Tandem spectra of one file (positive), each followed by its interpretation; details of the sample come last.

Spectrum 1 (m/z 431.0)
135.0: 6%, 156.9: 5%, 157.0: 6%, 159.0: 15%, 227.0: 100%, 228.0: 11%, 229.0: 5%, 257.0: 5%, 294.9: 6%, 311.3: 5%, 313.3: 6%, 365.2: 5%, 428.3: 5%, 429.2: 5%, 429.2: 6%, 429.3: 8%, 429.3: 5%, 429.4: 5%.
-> Likely inorganic or metal-containing ion. A better scan would help confirm this. Elutes at 11.8 min.

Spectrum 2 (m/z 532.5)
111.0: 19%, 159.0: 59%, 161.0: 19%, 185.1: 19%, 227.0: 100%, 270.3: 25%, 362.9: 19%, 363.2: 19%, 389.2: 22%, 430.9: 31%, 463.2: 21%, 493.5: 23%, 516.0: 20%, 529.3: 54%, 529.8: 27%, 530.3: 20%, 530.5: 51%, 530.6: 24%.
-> Ion formula probably C34H71NNaO+. This ion alone may not settle the call. Elutes at 12.0 min.

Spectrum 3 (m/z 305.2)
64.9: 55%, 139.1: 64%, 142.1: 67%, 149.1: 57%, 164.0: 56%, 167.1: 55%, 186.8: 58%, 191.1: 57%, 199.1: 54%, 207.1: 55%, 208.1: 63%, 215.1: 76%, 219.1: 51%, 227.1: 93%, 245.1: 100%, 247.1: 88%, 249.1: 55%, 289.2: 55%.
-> Ion formula probably C18H25O4+. Elutes at 3.2 min.

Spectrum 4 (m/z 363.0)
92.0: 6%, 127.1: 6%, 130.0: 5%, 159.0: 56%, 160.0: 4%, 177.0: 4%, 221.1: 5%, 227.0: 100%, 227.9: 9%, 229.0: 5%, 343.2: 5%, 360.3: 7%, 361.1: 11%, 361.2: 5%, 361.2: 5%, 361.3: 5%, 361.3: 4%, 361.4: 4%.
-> Likely inorganic or metal-containing ion. Elutes at 11.5 min.

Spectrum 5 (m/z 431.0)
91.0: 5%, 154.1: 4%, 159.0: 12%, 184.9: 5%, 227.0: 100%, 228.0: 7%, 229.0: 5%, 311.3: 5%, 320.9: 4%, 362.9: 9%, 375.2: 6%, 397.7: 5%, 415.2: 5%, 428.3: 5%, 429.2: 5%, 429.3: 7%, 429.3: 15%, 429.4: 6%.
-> Likely inorganic or metal-containing ion. Elutes at 12.3 min.

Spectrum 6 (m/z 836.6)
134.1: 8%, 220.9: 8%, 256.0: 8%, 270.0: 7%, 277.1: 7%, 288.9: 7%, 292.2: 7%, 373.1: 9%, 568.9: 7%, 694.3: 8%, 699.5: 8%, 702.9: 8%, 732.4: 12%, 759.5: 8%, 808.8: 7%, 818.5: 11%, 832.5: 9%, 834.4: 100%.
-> Ion formula probably C44H76N5O10+. The selected precursor is its M+2 isotope peak. Elutes at 7.1 min.

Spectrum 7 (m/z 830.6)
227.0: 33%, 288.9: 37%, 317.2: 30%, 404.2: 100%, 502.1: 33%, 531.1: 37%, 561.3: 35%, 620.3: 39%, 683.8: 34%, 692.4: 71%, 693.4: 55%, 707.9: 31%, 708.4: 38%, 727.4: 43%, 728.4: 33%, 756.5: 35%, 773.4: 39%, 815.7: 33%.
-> Ion formula probably C48H80NO10+. This ion alone may not settle the call. Elutes at 6.7 min.

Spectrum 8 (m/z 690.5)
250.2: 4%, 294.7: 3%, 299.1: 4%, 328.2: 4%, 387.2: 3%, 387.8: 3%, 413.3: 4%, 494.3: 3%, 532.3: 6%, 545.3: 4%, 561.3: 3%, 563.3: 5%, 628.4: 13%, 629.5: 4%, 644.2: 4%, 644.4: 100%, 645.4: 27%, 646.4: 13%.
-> Ion formula probably C40H68NO8+. This ion alone may not settle the call. Elutes at 4.7 min.

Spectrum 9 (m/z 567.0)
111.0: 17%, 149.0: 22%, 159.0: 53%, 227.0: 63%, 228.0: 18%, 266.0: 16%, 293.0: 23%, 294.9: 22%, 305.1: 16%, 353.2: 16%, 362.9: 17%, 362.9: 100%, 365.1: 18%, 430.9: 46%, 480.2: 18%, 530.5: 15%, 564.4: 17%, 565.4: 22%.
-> Likely inorganic or metal-containing ion. A better scan would help confirm this. Elutes at 10.5 min.

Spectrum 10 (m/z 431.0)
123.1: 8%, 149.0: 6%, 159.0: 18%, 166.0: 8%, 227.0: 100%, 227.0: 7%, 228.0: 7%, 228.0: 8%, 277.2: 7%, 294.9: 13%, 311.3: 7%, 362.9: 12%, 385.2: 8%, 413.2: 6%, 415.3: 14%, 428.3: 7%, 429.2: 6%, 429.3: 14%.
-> Likely inorganic or metal-containing ion. A better scan would help confirm this. Elutes at 11.2 min.

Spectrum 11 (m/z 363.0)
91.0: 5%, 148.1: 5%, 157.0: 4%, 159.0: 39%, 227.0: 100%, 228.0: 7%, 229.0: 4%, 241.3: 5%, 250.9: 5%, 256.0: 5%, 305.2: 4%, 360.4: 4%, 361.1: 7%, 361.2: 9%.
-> Likely inorganic or metal-containing ion. Elutes at 12.0 min.

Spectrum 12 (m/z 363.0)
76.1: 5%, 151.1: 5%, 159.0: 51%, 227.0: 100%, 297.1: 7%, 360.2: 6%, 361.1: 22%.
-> Likely inorganic or metal-containing ion. Elutes at 11.0 min.

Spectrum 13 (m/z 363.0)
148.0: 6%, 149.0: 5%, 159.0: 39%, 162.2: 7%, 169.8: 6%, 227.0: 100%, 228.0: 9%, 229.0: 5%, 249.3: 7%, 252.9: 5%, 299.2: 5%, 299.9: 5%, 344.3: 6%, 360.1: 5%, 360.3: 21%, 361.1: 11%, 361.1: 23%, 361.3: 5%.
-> Likely inorganic or metal-containing ion. Elutes at 10.4 min.

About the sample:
Organism or sample type: Cyanobacteria
MS platform: maXis
Preparation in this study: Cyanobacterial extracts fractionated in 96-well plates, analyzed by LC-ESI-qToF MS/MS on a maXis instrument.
Method: LC-ESI-qToF MS/MS, maXis
Title: Cyanobacteria
